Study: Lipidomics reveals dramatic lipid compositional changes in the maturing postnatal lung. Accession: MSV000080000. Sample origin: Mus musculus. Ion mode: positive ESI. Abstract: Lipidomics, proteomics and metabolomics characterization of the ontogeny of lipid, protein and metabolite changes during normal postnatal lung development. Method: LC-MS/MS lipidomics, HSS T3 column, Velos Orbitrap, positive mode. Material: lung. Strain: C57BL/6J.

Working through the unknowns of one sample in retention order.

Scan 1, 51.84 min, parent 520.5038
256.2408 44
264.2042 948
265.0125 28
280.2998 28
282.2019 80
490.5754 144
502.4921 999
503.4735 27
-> Composition C34H66NO2+; not identified further. This scan alone may not settle the call. Much of the strong signal is not assigned to this ion.

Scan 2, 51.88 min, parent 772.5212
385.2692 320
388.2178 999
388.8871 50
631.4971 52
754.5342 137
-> Likely the lipid PE O-40:9 (C45H74NO7P, [M+H]+). This scan alone may not settle the call. Estimated probability 0.87.
Peaks: 385.2692: C18H42O6P+

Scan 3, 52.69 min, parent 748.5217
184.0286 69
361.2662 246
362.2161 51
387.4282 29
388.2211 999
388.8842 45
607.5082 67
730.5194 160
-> C43H75NO7P+; most likely C43H74NO7P as [M+H]+. No structure assigned. Class: Glycerophospholipids. This scan alone may not settle the call. Estimated probability 0.89.
Peaks: 388.2211: C19H35NO5P+ | 607.5082: C41H67O3+

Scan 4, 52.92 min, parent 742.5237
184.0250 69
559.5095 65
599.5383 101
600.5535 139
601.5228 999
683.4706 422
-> Ion formula probably C41H75NO8P+. What was isolated is the M+2 isotope of that ion.

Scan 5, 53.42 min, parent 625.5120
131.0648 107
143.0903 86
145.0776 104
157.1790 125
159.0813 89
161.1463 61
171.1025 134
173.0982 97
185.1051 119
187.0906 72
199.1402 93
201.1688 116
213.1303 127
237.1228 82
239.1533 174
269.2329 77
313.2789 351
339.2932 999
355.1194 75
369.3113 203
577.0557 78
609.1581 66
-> Composition C41H69O4+; not identified further. This scan alone may not settle the call. Much of the strong signal is not assigned to this ion.

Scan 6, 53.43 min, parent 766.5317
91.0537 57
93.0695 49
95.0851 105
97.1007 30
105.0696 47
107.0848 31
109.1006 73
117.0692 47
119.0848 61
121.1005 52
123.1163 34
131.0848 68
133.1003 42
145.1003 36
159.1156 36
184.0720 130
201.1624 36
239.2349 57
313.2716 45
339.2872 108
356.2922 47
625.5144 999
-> Composition C43H77NO8P+; not identified further.

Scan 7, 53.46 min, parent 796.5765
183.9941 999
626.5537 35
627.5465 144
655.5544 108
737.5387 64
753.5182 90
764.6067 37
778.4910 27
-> A weak lead: PE 40:4, C45H82NO8P, [M+H]+. This scan alone may not settle the call. Estimated probability 0.61.

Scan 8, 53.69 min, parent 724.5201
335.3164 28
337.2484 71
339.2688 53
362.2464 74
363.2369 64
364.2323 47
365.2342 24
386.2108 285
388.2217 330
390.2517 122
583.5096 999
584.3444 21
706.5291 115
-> Ion formula probably C41H75NO7P+.

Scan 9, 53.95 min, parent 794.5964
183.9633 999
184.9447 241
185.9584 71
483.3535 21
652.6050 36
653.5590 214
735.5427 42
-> A weak lead: PC O-38:5, C46H84NO7P, [M+H]+. This scan alone may not settle the call. Estimated probability 0.67.
Peaks: 183.9633: C2H3NO7P+ | 653.5590: C40H78O4P+

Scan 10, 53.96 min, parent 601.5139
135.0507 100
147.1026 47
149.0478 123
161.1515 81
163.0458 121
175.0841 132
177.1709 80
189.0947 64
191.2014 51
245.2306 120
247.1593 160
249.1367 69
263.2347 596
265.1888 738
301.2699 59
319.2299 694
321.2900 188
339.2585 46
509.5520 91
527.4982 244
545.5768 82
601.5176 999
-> Ion formula probably C39H69O4+.

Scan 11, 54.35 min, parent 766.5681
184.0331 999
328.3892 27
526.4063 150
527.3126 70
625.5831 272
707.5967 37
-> Ion formula probably C44H81NO7P+. This scan alone may not settle the call. Much of the strong signal is not assigned to this ion.

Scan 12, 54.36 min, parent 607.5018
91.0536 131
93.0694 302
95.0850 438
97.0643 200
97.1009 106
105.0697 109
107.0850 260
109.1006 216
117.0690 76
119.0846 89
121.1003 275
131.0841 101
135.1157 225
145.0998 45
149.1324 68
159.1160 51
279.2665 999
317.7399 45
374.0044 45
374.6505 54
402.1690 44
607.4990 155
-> Ion formula probably C41H67O3+.
Peaks: 91.0536: C7H7+ | 93.0694: C7H9+ | 95.0850: C7H11+ | 97.0643: C6H9O+ | 97.1009: C7H13+ | 105.0697: C8H9+ | 107.0850: C8H11+ | 109.1006: C8H13+ | 117.0690: C9H9+ | 119.0846: C9H11+ | 121.1003: C9H13+ | 131.0841: C10H11+ | 135.1157: C10H15+ | 145.0998: C11H13+ | 149.1324: C11H17+ | 159.1160: C12H15+ | 279.2665: C19H35O+ | 607.4990: precursor

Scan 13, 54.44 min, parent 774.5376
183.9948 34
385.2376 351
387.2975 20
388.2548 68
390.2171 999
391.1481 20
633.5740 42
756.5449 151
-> Composition C45H77NO7P+; not identified further. Class: Glycerophospholipids. This scan alone may not settle the call. Estimated probability 0.98.
Peaks: 385.2376: C27H31NO+• | 390.2171: C22H33NO3P+

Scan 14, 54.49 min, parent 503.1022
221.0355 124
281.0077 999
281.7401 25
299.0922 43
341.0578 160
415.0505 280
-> Likely siloxane background ion. This scan alone may not settle the call. Estimated probability 0.93.

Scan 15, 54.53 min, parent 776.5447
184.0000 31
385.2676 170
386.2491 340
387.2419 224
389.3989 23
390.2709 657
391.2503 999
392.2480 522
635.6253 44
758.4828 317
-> Ion formula probably C45H77NO7P+. What was isolated is the M+2 isotope of that ion. Estimated probability 0.85.

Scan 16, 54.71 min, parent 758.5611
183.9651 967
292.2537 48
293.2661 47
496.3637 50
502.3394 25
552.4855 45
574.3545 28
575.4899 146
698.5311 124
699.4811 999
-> Ion formula probably C42H81NO8P+. This scan alone may not settle the call.

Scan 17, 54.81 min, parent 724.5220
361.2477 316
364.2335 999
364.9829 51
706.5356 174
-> Ion formula probably C41H75NO7P+. This scan alone may not settle the call.

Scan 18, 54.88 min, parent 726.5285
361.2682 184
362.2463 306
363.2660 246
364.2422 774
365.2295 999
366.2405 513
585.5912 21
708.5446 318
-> Ion formula probably C41H75NO7P+. What was isolated is the M+2 isotope of that ion.

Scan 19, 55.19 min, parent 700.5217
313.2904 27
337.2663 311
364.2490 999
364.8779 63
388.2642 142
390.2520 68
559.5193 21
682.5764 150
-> Composition C39H75NO7P+; not identified further. Class: Glycerophospholipids. This scan alone may not settle the call. Estimated probability 0.97.

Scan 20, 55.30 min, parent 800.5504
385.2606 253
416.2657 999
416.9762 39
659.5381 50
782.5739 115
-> A weak lead: PE O-42:9, C47H78NO7P, [M+H]+. This scan alone may not settle the call. Estimated probability 0.65.
Peaks: 385.2606: C24H35NO3+• | 659.5381: C45H71O3+

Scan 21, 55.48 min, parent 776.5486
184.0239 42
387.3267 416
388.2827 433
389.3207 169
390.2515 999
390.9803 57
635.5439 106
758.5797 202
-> Composition C45H79NO7P+; not identified further. This scan alone may not settle the call. Estimated probability 0.97.
Peaks: 388.2827: C24H38NO3+

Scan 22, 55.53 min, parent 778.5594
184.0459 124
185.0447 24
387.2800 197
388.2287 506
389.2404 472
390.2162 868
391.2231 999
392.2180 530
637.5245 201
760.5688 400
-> Ion formula probably C45H79NO7P+. What was isolated is the M+2 isotope of that ion. Estimated probability 0.78.
